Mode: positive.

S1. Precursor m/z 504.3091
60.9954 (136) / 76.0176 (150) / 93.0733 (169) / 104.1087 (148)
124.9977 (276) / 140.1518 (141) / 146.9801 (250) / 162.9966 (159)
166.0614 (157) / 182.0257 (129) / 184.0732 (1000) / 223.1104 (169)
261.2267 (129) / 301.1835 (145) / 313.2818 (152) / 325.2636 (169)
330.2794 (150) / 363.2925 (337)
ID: Tentative composition C25H47NO7P+. This scan alone may not settle the call. Eluted at 399 s.

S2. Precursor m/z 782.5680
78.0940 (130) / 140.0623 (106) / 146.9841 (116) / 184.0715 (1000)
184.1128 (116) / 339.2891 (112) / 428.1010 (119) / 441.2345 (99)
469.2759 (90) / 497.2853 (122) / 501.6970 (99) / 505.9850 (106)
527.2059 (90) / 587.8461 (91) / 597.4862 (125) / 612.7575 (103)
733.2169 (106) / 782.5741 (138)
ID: Tentative composition C44H81NO8P+. Eluted at 432 s.

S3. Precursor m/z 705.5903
86.0960 (81) [C5H12N+] / 98.9827 (84) / 121.1048 (111) / 135.0026 (99)
146.9826 (80) / 184.0731 (1000) / 185.0755 (133) / 250.9207 (83)
302.1263 (76) / 313.2702 (90) / 339.2845 (87) / 342.9589 (87)
417.9294 (105) / 443.2332 (83) / 470.7202 (73) / 497.2549 (105)
503.1992 (74) / 613.4326 (89)
ID: Likely the lipid SM 34:0;O2 (C39H81N2O6P, [M+H]+). Eluted at 446 s.

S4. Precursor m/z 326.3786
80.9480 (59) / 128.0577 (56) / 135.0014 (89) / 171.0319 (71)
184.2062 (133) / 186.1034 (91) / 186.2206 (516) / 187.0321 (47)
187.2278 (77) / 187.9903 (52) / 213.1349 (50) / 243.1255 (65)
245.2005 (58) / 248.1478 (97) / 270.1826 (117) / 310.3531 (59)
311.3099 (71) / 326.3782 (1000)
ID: Tentatively Didecyl-dimethylammonium, CCCCCCCCCC[N+](C)(C)CCCCCCCCCC or a related isomer (C22H48N, [M]+). Eluted at 458 s.

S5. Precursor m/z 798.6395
67.9932 (92) / 86.0941 (109) / 120.0047 (96) / 146.9810 (174)
168.0759 (87) / 173.1311 (96) / 184.0733 (1000) / 197.0617 (93)
262.1368 (122) / 355.8822 (95) / 520.5182 (136) / 590.4715 (90)
655.5074 (90) [C38H72O6P+] / 683.0817 (112) / 742.5432 (106) / 794.6139 (89)
796.5258 (128) / 796.6132 (92)
ID: C46H89NO7P+; most likely C46H88NO7P as [M+H]+. No structure assigned. This scan alone may not settle the call. Eluted at 463 s.

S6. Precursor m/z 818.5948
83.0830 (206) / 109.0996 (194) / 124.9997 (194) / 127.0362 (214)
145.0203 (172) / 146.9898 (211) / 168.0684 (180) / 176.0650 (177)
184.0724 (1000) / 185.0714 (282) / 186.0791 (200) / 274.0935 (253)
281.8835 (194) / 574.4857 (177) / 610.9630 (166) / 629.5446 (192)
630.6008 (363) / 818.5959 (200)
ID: Tentative composition C44H85NO10P+. This scan alone may not settle the call. Eluted at 467 s.

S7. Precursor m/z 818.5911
50.9207 (81) / 85.1028 (109) / 97.1009 (76) [C7H13+] / 184.0727 (1000)
186.0736 (88) / 230.1608 (89) / 298.0282 (80) / 366.1401 (94)
398.0746 (71) / 417.9940 (80) / 455.8856 (75) / 461.3090 (75)
531.1616 (93) / 558.2215 (79) / 758.5394 (83) / 811.6561 (78)
815.8014 (84) / 818.5855 (127) [C44H85NO10P+ (precursor)]
ID: Tentative composition C44H85NO10P+. Eluted at 476 s.

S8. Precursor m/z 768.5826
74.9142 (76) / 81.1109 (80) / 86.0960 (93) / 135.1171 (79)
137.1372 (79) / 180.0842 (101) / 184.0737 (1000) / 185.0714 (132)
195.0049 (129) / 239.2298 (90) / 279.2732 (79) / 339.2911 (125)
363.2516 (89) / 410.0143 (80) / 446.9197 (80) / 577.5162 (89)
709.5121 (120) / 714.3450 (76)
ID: Precursor loses C3H9N to 709.5121. Fragments with one fitting formula: 135.1171 C10H15+, 86.0960 C5H12N+. Formula: undetermined. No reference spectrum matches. Eluted at 479 s.

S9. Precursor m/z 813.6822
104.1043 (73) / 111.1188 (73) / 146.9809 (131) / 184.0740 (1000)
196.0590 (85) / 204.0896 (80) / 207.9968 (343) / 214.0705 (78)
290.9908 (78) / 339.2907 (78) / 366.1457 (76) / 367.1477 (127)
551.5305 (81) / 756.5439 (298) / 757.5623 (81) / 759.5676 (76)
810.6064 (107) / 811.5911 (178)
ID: Tentative composition C47H94N2O6P+. Eluted at 481 s.

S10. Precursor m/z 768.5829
108.0887 (68) / 146.9790 (122) / 153.8919 (88) / 162.0539 (73) [C9H8NO2+]
184.0727 (1000) / 190.9290 (64) / 195.0103 (82) / 226.9543 (65)
233.0258 (89) / 361.0232 (60) / 363.2855 (71) / 365.1634 (64)
390.0564 (75) / 482.1619 (63) / 509.2571 (67) / 578.5158 (101) [C36H68NO4+]
585.2371 (77) / 605.5311 (98)
ID: A weak lead: PC O-36:4, C44H82NO7P, [M+H]+. This scan alone may not settle the call. Eluted at 482 s.

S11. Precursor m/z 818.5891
109.1079 (109) / 138.0582 (123) / 146.9801 (138) [C3HNO6+•] / 184.0720 (1000)
186.0900 (115) / 264.2673 (246) [C18H34N+] / 292.0952 (113) / 297.9048 (123)
343.2386 (109) [C19H36O3P+] / 427.2093 (140) / 457.0410 (113) / 468.8802 (119)
500.3358 (127) [C23H51NO8P+] / 631.5558 (165) / 649.5710 (119) [C41H78O3P+] / 697.5488 (123)
761.6122 (119) / 818.5863 (159) [C44H85NO10P+ (precursor)]
ID: A weak lead: PC 36:2;O2, C44H84NO10P, [M+H]+. Eluted at 483 s.

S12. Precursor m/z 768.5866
93.0702 (65) [C7H9+] / 99.1211 (69) / 111.0642 (55) / 146.9818 (144)
162.9559 (57) / 164.0035 (57) / 184.0732 (1000) / 185.0795 (104)
337.2871 (65) / 341.2966 (70) / 353.9271 (54) / 516.7693 (64)
545.4684 (56) [C32H66O4P+] / 564.5423 (56) / 576.6412 (59) / 615.2747 (54)
712.2311 (79) / 768.5825 (81) [C44H83NO7P+ (precursor)]
ID: Tentative composition C44H83NO7P+. Likely class: Glycerophospholipids. Eluted at 488 s.

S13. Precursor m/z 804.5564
50.0492 (131) / 86.1005 (149) / 146.9817 (158) / 147.0139 (110)
176.0625 (105) / 184.0732 (1000) / 185.0764 (165) / 186.0846 (115)
270.9774 (119) / 305.2058 (95) / 424.1825 (114) / 476.8513 (107)
621.4805 (163) / 625.5267 (278) / 726.5494 (138) / 728.5903 (104)
745.4819 (107) [C43H70O8P+ loss of C3H9N] / 802.5698 (104)
ID: Tentative composition C46H79NO8P+. Eluted at 547 s.

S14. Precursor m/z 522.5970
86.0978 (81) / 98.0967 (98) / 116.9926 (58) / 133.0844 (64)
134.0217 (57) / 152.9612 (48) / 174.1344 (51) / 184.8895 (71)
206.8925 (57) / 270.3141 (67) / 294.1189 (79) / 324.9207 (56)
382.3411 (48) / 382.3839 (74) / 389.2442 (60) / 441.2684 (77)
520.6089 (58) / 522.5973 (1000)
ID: Tentative composition C36H76N+. Eluted at 560 s.

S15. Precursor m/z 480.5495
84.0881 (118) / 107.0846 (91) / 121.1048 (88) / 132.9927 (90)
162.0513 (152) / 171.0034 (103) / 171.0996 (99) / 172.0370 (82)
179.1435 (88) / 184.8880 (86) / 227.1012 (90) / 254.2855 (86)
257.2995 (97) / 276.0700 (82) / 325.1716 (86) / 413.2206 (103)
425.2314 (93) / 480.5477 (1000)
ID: Tentative composition C33H70N+. This scan alone may not settle the call. Eluted at 585 s.

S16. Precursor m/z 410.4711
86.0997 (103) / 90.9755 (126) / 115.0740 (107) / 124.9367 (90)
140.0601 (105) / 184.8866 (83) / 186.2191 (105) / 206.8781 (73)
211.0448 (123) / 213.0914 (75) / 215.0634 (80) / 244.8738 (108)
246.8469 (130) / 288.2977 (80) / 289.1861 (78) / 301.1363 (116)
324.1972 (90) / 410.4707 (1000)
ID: Tentative composition C28H60N+. This scan alone may not settle the call. Some main peaks are unassigned, so the spectrum may be mixed. Eluted at 590 s.

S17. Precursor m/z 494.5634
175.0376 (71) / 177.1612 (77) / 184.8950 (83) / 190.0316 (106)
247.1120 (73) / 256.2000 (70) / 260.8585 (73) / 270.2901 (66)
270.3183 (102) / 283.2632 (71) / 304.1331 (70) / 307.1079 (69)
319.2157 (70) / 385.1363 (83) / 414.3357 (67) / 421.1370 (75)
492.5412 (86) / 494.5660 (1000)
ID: Tentative composition C34H72N+. This scan alone may not settle the call. Eluted at 594 s.

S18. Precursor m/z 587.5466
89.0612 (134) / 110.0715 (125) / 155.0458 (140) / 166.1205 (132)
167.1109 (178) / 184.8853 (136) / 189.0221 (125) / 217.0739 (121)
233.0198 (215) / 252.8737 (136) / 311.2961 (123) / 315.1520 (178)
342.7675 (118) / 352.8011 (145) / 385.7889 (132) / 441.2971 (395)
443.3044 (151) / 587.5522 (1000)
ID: Tentative composition C36H72N2NaO2+. This ion alone may not settle the call. Some main peaks are unassigned, so the spectrum may be mixed. Eluted at 610 s.

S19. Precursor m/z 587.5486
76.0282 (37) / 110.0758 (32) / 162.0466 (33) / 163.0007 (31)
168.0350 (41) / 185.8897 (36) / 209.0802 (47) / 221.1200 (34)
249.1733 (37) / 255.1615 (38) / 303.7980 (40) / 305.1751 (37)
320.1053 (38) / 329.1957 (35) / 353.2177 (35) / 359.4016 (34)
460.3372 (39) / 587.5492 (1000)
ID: Tentative composition C36H72N2NaO2+. This ion alone may not settle the call. Eluted at 624 s.

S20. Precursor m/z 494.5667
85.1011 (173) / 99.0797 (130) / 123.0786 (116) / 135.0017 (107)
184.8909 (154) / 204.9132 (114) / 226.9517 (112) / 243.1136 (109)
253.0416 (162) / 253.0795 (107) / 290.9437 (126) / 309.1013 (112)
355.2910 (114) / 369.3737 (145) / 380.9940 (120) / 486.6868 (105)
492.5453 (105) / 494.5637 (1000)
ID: Tentative composition C34H72N+. This scan alone may not settle the call. Some main peaks are unassigned, so the spectrum may be mixed. Eluted at 625 s.

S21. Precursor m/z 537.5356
101.0963 (83) [C6H13O+] / 117.0831 (88) / 142.1572 (83) / 162.9994 (84)
193.9899 (94) / 230.1311 (88) / 233.0305 (92) / 236.9816 (87)
251.0092 (84) / 260.8129 (86) / 281.2970 (341) [C18H37N2+] / 282.2778 (1000) [C18H36NO+]
283.2857 (279) / 288.9534 (82) / 299.3062 (532) [C18H39N2O+] / 300.3056 (181)
310.9915 (91) / 537.5283 (211)
ID: Tentative composition C34H69N2O2+. Likely class: Fatty Acyls. Eluted at 630 s.
Chance of each structure for C34H68N2O2 [M+H]+: N-[2-(hexadecanoylamino)ethyl]hexadecanamide, CCCCCCCCCCCCCCCC(=O)NCCNC(=O)CCCCCCCCCCCCCCC, p=0.37; none of these, p=0.63

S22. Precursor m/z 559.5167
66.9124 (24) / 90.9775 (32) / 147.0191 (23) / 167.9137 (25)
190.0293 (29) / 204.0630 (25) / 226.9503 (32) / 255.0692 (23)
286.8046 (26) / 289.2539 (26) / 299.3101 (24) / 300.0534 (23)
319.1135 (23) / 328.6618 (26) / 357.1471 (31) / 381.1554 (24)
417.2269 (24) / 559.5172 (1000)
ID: Tentative composition C34H68N2NaO2+. This ion alone may not settle the call. Eluted at 634 s.

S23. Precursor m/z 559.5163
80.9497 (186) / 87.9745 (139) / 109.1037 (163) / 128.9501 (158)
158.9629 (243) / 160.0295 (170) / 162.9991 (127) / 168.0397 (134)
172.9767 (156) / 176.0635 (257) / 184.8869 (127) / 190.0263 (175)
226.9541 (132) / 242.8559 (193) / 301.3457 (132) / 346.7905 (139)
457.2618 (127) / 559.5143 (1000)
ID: Tentative composition C34H68N2NaO2+. This ion alone may not settle the call. Some main peaks are unassigned, so the spectrum may be mixed. Eluted at 664 s.

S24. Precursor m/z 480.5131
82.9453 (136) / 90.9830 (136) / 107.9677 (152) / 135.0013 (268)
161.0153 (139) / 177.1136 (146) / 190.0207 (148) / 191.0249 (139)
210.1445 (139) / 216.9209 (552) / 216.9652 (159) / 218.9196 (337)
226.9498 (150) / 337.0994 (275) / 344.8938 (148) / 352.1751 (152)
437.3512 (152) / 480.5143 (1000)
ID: Tentative composition C32H66NO+. This scan alone may not settle the call. Some main peaks are unassigned, so the spectrum may be mixed. Eluted at 681 s.

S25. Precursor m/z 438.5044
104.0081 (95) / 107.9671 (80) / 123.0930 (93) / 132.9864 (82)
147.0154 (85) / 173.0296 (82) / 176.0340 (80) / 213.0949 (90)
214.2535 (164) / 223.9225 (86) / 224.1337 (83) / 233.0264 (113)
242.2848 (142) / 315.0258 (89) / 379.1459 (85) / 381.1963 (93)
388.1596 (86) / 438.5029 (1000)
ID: Tentative composition C30H64N+. Eluted at 692 s.

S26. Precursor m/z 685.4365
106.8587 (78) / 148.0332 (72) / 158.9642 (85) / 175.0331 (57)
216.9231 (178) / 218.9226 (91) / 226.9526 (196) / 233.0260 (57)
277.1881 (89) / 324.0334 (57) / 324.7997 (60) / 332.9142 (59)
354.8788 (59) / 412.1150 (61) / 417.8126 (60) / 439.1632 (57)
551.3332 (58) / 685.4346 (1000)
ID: The ion is C42H63NaO4P+. This ion alone may not settle the call. Eluted at 753 s.

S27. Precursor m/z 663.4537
87.9786 (119) / 104.0093 (97) / 195.9698 (167) / 216.9240 (147)
218.9183 (178) / 226.9532 (181) / 233.0204 (100) / 283.2746 (100)
383.1416 (114) [C22H24O4P+] / 439.2016 (123) [C26H32O4P+] / 478.9735 (109) / 495.2668 (1000) [C30H40O4P+]
496.2744 (209) [C30H41O4P+•] / 551.3282 (866) [C34H48O4P+] / 552.3303 (429) / 607.3883 (250) [C38H56O4P+ loss of C4H8]
608.3859 (214) / 663.4519 (200) [C42H64O4P+ (precursor)]
ID: Tentatively Tris(2,4-di-tert-butylphenyl)phosphate, CC(C)(C)c1ccc(OP(=O)(Oc2ccc(C(C)(C)C)cc2C(C)(C)C)Oc2ccc(C(C)(C)C)cc2C(C)(C)C)c(C(C)(C)C)c1 or a related isomer (C42H63O4P, [M+H]+). Eluted at 756 s.
Chance of each structure for C42H63O4P [M+H]+: Tris(2,4-di-tert-butylphenyl)phosphate, CC(C)(C)c1ccc(OP(=O)(Oc2ccc(C(C)(C)C)cc2C(C)(C)C)Oc2ccc(C(C)(C)C)cc2C(C)(C)C)c(C(C)(C)C)c1, p=0.43; tris(2,5-ditert-butylphenyl) phosphate, CC(C)(C)c1ccc(C(C)(C)C)c(OP(=O)(Oc2cc(C(C)(C)C)ccc2C(C)(C)C)Oc2cc(C(C)(C)C)ccc2C(C)(C)C)c1, p=0.04; none of these, p=0.53

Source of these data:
Organism: Homo sapiens
Acquired on: maXis
Preparation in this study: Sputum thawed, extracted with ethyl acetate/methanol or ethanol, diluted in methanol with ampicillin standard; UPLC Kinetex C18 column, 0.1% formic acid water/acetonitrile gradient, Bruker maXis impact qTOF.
Sample metadata: material: sputum; method: C18 reversed-phase, positive ESI, maXis qTOF
Study: Cross Sectional CF Sputum Samples
